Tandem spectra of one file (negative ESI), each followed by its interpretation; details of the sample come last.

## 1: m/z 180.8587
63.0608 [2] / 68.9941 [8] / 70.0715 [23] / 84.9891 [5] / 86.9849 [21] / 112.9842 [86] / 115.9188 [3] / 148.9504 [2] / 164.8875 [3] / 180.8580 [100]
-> Likely inorganic or metal-containing ion. (p = 0.80) The spectrum may be mixed. Elutes at 32.9 min. Collision energy 21.5.

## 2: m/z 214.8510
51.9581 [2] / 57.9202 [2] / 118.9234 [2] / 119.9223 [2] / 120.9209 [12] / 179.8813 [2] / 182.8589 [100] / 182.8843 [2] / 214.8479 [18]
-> Likely inorganic or metal-containing ion. A better scan would help confirm this. (p = 0.78) The spectrum may be mixed. Elutes at 32.9 min. Collision energy 21.5.

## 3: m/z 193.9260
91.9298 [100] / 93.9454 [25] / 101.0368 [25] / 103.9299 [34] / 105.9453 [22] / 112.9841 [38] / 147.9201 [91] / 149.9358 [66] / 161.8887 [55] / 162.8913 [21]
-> Likely inorganic or metal-containing ion. (p = 0.80) The spectrum may be mixed. Elutes at 32.9 min. Collision energy 21.5.

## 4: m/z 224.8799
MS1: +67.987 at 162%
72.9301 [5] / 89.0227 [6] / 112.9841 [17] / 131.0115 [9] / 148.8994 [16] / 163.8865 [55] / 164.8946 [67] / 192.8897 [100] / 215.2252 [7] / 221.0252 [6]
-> Likely inorganic or metal-containing ion. (p = 0.80). Elutes at 32.9 min. Collision energy 21.5.

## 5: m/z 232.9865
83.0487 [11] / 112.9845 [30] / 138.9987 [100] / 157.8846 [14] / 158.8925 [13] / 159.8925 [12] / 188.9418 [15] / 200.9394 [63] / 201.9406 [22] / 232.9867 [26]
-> Likely inorganic or metal-containing ion. (p = 0.80) The spectrum may be mixed. Elutes at 32.9 min. Collision energy 21.5.

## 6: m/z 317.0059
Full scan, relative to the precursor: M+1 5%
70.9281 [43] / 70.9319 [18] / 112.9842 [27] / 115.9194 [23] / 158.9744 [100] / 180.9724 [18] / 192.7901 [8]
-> Likely inorganic or metal-containing ion. (p = 0.80). Elutes at 32.9 min. Collision energy 21.5.

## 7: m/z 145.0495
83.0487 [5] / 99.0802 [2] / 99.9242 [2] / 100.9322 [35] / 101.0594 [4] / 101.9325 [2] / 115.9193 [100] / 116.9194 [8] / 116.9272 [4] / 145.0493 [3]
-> Likely inorganic or metal-containing ion. (p = 0.80) The spectrum may be mixed. Elutes at 32.9 min. Collision energy 21.5.

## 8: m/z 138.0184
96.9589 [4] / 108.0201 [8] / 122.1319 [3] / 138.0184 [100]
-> Likely inorganic or metal-containing ion. A better scan would help confirm this. (p = 0.78). Elutes at 32.9 min. Collision energy 21.5.

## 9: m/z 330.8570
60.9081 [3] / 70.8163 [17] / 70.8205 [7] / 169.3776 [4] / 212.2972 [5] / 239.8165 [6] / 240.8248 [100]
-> Likely inorganic or metal-containing ion. A better scan would help confirm this. (p = 0.78). Elutes at 32.9 min. Collision energy 21.5.

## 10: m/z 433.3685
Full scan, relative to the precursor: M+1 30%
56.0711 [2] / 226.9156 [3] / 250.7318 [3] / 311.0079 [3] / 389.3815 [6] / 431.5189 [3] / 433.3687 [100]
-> Composition C28H49O3-; not identified further. A better scan would help confirm this. Elutes at 32.9 min. Collision energy 21.5.

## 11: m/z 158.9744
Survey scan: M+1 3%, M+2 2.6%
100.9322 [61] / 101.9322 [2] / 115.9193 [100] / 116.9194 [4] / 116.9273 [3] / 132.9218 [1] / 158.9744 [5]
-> Likely inorganic or metal-containing ion. (p = 0.80). Elutes at 32.9 min. Collision energy 21.5.

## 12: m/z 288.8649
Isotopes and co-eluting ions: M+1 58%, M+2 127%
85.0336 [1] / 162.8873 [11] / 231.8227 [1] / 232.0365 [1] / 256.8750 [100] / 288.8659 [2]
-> Likely inorganic or metal-containing ion. A better scan would help confirm this. (p = 0.78). Elutes at 32.9 min. Collision energy 21.5.

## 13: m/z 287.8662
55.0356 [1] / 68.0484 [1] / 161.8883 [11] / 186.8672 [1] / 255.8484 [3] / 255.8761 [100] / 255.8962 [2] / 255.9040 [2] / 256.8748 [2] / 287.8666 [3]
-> Likely inorganic or metal-containing ion. A better scan would help confirm this. (p = 0.78). Elutes at 32.9 min. Collision energy 21.5.

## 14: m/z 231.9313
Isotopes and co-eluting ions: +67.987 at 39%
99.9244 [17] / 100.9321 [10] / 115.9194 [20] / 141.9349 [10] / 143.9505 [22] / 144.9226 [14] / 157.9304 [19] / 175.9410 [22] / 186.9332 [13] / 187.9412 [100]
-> Likely inorganic or metal-containing ion. (p = 0.80). Elutes at 32.9 min. Collision energy 21.5.

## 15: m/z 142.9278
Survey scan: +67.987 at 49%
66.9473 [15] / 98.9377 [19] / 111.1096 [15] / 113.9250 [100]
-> Likely inorganic or metal-containing ion. (p = 0.65). Elutes at 32.9 min. Collision energy 21.5.

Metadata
Source: Solanum lycopersicum
Mass spectrometer: Thermo Q Exactive Plus Orbitrap
Strain: Moneymaker
Method: C30 reversed phase, negative mode
Extract: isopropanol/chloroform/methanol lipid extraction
Material: roots
Treatment: hypoxia (48 h waterlogging)
This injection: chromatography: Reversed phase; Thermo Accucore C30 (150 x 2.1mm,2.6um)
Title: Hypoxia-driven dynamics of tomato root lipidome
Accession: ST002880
